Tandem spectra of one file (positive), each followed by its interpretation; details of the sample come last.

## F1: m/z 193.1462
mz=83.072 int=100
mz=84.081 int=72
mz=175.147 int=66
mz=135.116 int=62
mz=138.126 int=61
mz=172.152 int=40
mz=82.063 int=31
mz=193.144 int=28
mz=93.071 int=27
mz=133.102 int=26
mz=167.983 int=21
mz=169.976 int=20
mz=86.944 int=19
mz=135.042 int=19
Small ions: 133.102 C10H13+, 84.081 C5H10N+. No confident formula. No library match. Observed at 5.0 min.

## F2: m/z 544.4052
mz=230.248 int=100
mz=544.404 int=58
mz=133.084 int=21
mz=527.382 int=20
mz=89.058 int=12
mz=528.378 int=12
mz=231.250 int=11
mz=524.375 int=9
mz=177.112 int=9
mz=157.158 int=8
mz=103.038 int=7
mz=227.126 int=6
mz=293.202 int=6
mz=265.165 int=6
Tentative composition C26H58NO10+. This spectrum alone may not be enough to confirm it. Observed at 5.6 min.
Peak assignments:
- 544.404 C26H58NO10+ (precursor)
- 527.382 C26H55O10+ loss of NH3
- 265.165 C12H25O6+
- 230.248 C14H32NO+
- 227.126 C12H19O4+
- 177.112 C8H17O4+
- 157.158 C10H21O+
- 103.038 C4H7O3+

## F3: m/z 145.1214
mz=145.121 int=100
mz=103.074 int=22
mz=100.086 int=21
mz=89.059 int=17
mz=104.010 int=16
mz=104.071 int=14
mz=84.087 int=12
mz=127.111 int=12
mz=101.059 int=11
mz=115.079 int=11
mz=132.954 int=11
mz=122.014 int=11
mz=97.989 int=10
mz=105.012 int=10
Ion formula C8H17O2+; adduct and structure open. A better scan would help confirm this. Observed at 4.9 min.

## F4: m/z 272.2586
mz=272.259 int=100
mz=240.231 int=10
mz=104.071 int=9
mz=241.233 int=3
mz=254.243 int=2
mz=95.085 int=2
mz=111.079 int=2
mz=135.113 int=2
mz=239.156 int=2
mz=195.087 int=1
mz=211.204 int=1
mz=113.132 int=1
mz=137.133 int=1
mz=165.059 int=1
Ion C16H34NO2+, likely [M+H]+ of C16H33NO2; structure open. Observed at 5.1 min.
Peak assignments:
- 272.259 C16H34NO2+ (precursor)
- 240.231 C15H30NO+ loss of CH4O
- 211.204 C14H27O+ loss of C2H7NO
- 137.133 C10H17+ loss of C6H17NO2
- 113.132 C8H17+ loss of C8H17NO2
- 104.071 C4H10NO2+ loss of C12H24
- 95.085 C7H11+ loss of C9H23NO2

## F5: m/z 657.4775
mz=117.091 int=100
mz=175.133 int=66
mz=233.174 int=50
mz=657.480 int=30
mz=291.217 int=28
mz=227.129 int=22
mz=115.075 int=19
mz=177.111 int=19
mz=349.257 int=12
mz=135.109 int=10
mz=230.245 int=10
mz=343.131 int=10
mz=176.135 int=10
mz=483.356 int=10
[M+H]+ of C33H68O12, probably PPG (11), CC(O)COC(C)COC(C)COC(C)COC(C)COC(C)COC(C)COC(C)COC(C)COC(C)COC(C)CO. Likely class: Organooxygen compounds. Observed at 5.6 min.
Candidates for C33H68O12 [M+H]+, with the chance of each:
- 0.85 PPG (11), CC(O)COC(C)COC(C)COC(C)COC(C)COC(C)COC(C)COC(C)COC(C)COC(C)COC(C)CO
- 0.15 none of these
Peak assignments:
- 657.480 C33H69O12+ (precursor)
- 349.257 C18H37O6+
- 291.217 C15H31O5+
- 233.174 C12H25O4+
- 227.129 C12H19O4+
- 175.133 C9H19O3+
- 117.091 C6H13O2+
- 115.075 C6H11O2+

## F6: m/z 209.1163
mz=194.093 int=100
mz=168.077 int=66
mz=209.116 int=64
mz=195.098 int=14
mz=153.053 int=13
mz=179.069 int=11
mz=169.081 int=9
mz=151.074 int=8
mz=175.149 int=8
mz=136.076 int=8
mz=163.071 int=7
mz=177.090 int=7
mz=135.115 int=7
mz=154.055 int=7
Ion formula C12H17O3+; adduct and structure open. A better scan would help confirm this. Observed at 5.0 min.
Candidates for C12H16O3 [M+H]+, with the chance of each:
- 0.19 Elemicin, C=CCc1cc(OC)c(OC)c(OC)c1
- 0.14 Isoelemicin, CC=Cc1cc(OC)c(OC)c(OC)c1
- 0.10 alpha-Asarone, CC=Cc1cc(OC)c(OC)cc1OC
- 0.03 2,4-dimethoxy-3-methyl-6-prop-2-enylphenol, C=CCc1cc(OC)c(C)c(OC)c1O
- 0.03 1,3,5-trimethoxy-2-prop-2-enylbenzene, C=CCc1c(OC)cc(OC)cc1OC
- 0.51 none of these
Peak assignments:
- 209.116 C12H17O3+ (precursor)
- 194.093 C11H14O3+•
- 177.090 C11H13O2+ loss of CH4O
- 168.077 C9H12O3+•
- 151.074 C9H11O2+ loss of C3H6O

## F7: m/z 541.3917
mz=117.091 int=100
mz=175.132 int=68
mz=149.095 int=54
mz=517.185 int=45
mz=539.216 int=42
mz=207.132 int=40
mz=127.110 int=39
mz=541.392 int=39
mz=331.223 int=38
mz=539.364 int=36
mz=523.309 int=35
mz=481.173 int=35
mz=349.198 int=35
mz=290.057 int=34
Tentative composition C27H57O10+. A better scan would help confirm this. Much of the strong signal is not assigned to this ion. Observed at 5.1 min.

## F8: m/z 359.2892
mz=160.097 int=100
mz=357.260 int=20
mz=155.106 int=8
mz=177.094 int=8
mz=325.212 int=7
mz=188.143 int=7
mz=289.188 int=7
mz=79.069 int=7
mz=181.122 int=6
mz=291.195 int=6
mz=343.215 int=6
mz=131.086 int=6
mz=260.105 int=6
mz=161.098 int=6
Small ions: 131.086 C10H11+. Ranked ion formulas (unconfirmed): C19H39N2O4+ 0.13. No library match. Observed at 4.8 min.

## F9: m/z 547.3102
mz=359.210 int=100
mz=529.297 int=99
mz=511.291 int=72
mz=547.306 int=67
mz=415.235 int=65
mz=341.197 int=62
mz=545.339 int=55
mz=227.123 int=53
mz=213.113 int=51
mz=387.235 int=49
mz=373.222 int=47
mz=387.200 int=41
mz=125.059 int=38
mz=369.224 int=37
Precursor loses H2O to 529.297, 2 H2O to 511.291. No confident formula. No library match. Observed at 5.1 min.

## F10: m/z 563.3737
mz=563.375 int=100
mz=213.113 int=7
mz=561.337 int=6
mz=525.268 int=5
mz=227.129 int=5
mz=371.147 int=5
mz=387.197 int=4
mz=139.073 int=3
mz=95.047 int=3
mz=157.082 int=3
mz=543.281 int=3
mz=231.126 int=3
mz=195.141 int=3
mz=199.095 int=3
Tentative composition C27H56NaO10+. Another ion of the same compound would help confirm this. Observed at 5.0 min.

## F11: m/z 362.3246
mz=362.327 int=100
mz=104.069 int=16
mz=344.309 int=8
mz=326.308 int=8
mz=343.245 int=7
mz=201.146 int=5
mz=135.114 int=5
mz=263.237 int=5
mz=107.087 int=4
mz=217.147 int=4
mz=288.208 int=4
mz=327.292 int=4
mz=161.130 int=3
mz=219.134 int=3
Tentative composition C20H44NO4+. A better scan would help confirm this. Observed at 5.7 min.

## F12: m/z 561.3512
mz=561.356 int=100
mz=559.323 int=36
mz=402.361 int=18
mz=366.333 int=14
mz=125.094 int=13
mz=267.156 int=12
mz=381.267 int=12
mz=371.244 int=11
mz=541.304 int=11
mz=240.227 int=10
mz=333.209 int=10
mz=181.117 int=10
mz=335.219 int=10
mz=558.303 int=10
No confident formula. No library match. Observed at 5.1 min.

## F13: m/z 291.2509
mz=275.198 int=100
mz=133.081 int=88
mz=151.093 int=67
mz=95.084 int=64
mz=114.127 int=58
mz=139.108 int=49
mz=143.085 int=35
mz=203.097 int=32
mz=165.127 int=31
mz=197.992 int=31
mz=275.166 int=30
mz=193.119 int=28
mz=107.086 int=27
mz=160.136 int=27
Small ions: 114.127 C7H16N+. No confident formula. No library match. Observed at 5.3 min.

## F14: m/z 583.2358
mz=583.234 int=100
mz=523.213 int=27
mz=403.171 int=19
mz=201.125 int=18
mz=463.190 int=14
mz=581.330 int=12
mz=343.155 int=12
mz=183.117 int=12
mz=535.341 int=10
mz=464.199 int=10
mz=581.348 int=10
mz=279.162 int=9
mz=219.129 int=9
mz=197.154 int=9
Precursor loses C2H4O2 to 523.213, C6H12O6 to 403.171. No confident formula. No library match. Observed at 4.8 min.

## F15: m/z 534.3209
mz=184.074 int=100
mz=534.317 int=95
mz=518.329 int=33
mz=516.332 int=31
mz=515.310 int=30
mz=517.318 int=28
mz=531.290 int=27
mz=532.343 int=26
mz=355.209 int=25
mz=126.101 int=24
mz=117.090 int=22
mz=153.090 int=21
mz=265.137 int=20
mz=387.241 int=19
No confident formula. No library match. Observed at 5.2 min.

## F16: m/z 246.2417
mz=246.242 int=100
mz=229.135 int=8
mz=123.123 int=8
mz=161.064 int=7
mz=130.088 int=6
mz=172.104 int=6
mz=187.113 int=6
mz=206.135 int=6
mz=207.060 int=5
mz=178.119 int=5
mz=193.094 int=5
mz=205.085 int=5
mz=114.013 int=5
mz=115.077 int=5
Tentative composition C14H32NO2+. This spectrum alone may not be enough to confirm it. Observed at 4.8 min.

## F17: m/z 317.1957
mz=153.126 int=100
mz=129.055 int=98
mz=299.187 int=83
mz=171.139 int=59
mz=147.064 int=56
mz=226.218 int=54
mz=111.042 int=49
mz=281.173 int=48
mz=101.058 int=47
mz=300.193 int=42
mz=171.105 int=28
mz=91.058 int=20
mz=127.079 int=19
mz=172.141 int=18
Ion C16H29O6+, likely [M+H]+ of C16H28O6; structure open. Observed at 4.8 min.

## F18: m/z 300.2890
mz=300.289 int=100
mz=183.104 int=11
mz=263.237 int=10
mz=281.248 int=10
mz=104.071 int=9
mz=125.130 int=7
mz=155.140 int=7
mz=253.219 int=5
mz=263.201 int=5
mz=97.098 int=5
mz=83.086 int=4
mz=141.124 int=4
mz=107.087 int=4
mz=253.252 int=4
Tentative composition C18H38NO2+. A better scan would help confirm this. Observed at 5.9 min.

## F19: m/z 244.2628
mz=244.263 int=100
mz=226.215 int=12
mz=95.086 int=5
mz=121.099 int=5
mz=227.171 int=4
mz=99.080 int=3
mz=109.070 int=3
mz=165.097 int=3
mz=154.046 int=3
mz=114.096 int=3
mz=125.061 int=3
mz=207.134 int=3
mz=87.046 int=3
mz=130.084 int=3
No confident formula. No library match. Observed at 5.7 min.

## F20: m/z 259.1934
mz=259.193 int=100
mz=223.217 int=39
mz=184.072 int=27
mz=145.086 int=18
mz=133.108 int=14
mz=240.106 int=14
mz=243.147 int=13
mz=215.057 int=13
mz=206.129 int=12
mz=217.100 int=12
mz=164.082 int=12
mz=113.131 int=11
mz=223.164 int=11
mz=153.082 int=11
Precursor loses HCl to 223.217. Small ions: 113.131 C8H17+. No confident formula. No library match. Observed at 5.0 min.

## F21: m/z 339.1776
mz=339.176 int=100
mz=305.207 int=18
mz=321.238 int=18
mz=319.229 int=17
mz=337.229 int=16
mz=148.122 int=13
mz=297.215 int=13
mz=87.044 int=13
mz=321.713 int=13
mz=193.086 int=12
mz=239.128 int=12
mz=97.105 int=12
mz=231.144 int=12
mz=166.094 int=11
Tentative composition C16H28NaO6+. Another ion of the same compound would help confirm this. Much of the strong signal is not assigned to this ion. Observed at 4.8 min.

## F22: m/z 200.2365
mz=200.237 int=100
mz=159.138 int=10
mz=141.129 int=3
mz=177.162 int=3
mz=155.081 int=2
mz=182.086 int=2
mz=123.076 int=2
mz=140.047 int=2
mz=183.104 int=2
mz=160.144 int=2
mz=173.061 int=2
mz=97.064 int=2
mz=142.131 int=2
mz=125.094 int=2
Tentative composition C13H30N+. A better scan would help confirm this. Observed at 5.3 min.

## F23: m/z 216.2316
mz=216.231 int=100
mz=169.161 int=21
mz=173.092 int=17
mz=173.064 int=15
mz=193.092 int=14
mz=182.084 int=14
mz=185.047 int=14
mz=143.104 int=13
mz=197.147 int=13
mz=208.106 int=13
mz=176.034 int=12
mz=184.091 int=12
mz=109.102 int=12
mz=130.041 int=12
No confident formula. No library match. Observed at 5.2 min.

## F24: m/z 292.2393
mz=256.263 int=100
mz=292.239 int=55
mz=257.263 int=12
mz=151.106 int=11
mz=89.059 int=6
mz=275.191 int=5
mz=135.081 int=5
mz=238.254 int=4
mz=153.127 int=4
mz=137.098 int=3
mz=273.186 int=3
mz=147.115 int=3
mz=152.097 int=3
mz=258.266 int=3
Precursor loses HCl to 256.263. Small ions: 89.059 C4H9O2+. No confident formula. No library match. Observed at 5.7 min.

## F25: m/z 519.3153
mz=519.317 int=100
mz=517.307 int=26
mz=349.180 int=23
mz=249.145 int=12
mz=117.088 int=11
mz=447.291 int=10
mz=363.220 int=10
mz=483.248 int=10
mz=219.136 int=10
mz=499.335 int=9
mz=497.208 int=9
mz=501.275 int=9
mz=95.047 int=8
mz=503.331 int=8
No confident formula. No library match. Observed at 4.8 min.

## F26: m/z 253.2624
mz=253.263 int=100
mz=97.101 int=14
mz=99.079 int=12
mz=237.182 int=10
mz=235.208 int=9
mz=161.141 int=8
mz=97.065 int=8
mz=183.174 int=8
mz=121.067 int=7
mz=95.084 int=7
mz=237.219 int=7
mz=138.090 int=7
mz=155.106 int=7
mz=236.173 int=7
Small ions: 97.101 C7H13+. No confident formula. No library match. Observed at 5.7 min.

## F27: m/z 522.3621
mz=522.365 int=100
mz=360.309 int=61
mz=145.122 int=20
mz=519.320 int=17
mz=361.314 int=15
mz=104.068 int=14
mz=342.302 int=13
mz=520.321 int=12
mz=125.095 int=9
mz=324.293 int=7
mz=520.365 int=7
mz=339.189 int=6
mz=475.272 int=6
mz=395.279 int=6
Precursor loses C6H10O5 to 360.309. No confident formula. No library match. Observed at 5.3 min.

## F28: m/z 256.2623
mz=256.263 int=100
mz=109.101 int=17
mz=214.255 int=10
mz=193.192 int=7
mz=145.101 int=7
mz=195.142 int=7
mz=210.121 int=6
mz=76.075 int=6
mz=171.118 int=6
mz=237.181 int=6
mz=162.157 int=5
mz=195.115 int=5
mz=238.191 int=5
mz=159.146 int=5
Small ions: 76.075 C3H10NO+. No confident formula. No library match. Observed at 5.8 min.

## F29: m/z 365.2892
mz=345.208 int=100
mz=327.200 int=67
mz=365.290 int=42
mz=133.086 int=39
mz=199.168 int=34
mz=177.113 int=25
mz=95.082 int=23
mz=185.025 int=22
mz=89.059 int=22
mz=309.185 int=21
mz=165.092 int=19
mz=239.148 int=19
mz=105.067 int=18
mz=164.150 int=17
Tentative composition C19H41O6+. A better scan would help confirm this. Much of the strong signal is not assigned to this ion. Observed at 5.9 min.

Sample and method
Listed for the study as a whole: Homo sapiens, environmental samples
MS platform: maXis
Preparation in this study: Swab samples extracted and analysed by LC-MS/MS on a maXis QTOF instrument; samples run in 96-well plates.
Material: house wall surface
Title: Amazon skin and environmental samples
MassIVE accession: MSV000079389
